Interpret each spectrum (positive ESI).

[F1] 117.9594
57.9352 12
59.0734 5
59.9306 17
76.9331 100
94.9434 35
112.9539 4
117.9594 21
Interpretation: Reads as inorganic or metal-containing ion. Observed at 712 s.

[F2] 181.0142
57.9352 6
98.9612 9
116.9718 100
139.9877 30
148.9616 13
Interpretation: Reads as inorganic or metal-containing ion. Observed at 711 s.

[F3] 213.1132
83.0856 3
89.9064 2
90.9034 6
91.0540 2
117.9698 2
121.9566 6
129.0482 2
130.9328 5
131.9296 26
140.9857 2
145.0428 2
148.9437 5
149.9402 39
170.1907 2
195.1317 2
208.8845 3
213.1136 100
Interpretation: Reads as inorganic or metal-containing ion. Observed at 710 s.

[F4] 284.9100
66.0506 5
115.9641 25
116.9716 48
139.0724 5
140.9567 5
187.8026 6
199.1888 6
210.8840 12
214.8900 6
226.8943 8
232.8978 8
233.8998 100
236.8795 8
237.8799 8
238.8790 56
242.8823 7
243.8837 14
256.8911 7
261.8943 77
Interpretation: Reads as inorganic or metal-containing ion. Observed at 714 s.

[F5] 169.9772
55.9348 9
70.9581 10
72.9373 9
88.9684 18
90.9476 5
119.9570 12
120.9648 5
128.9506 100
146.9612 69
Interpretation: Reads as inorganic or metal-containing ion. Observed at 712 s.

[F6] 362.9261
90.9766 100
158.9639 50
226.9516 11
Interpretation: Probably not a sample metabolite as such: salt cluster ion, C5H5O10Na6+. Observed at 710 s.

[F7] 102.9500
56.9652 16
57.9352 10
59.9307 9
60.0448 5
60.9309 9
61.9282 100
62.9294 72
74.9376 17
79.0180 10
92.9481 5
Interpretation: Reads as inorganic or metal-containing ion. Observed at 713 s.

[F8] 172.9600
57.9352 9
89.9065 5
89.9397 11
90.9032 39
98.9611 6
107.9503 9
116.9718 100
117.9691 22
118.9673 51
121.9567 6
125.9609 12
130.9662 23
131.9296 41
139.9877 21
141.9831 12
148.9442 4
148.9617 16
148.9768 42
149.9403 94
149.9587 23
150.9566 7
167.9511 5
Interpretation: Reads as inorganic or metal-containing ion. Observed at 713 s.

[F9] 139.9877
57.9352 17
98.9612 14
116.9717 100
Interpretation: Probably not a sample metabolite as such: nickel adduct ion, NiC4H6N2+. Observed at 713 s.

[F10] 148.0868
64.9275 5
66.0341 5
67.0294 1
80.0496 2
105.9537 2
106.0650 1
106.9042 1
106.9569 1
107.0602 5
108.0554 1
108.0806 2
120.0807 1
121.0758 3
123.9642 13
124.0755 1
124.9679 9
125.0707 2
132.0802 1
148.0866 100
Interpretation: Composition C8H10N3+; not identified further. May be an in-source fragment. Observed at 708 s.

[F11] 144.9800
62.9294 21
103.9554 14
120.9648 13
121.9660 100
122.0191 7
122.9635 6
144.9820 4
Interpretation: Reads as inorganic or metal-containing ion. Observed at 715 s.

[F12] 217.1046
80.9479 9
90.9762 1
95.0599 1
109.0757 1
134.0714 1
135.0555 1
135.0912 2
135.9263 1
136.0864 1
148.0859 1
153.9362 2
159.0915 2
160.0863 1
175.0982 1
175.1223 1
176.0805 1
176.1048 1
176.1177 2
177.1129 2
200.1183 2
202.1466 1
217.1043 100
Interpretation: Reads as inorganic or metal-containing ion. This scan alone may not settle the call. Observed at 710 s.

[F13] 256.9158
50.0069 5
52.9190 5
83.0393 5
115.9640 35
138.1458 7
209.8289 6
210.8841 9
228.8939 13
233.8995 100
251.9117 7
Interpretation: Reads as inorganic or metal-containing ion. Observed at 713 s.

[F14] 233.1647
84.9600 9
148.1122 15 C10H14N+ loss of C4H7NO
162.1278 4 C11H16N+ loss of C3H5NO
174.0666 4
174.1281 25 C12H16N+ loss of C2H5NO
233.1640 100 C14H21N2O+ precursor
Interpretation: Tentative composition C14H21N2O+. Observed at 714 s.

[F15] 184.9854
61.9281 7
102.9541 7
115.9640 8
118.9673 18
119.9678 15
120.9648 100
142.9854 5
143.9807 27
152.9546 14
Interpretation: Reads as inorganic or metal-containing ion. Observed at 712 s.

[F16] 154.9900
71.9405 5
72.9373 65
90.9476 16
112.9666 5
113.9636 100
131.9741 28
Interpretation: Reads as inorganic or metal-containing ion. Observed at 713 s.

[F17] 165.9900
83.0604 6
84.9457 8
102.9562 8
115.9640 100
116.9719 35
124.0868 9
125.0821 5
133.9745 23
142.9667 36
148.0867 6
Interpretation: Reads as inorganic or metal-containing ion. Observed at 712 s.

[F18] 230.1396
58.0655 4 C3H8N+
70.0287 2
84.9599 15
124.0866 5 C6H10N3+
148.0872 22 C8H10N3+ loss of C4H6N2
189.1132 13 C10H13N4+ loss of C2H3N
192.9104 15
212.2369 3
230.1402 100 C12H16N5+ precursor
Interpretation: Tentative composition C12H16N5+. Observed at 714 s.

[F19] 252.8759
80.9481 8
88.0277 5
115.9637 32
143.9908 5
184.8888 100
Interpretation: Reads as inorganic or metal-containing ion. This scan alone may not settle the call. Observed at 711 s.

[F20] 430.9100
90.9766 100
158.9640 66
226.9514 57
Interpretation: Reads as inorganic or metal-containing ion. Observed at 709 s.

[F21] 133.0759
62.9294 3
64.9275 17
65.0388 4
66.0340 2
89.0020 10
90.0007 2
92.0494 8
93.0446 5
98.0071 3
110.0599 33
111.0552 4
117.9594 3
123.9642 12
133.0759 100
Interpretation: Composition C8H9N2+; not identified further. Another ion of the same compound would help confirm this. Observed at 709 s.

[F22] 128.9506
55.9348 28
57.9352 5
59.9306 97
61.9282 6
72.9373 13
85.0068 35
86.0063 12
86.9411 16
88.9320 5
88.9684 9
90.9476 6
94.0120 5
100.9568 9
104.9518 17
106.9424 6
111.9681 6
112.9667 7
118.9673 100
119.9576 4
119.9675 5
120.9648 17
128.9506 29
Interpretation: Reads as inorganic or metal-containing ion. Observed at 713 s.

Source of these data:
Mass spectrometer: Q Exactive
Sample metadata: method: C18 reversed-phase UHPLC, Q Exactive, positive mode; run type: blank
Project: SEED - Rat Cecum
MassIVE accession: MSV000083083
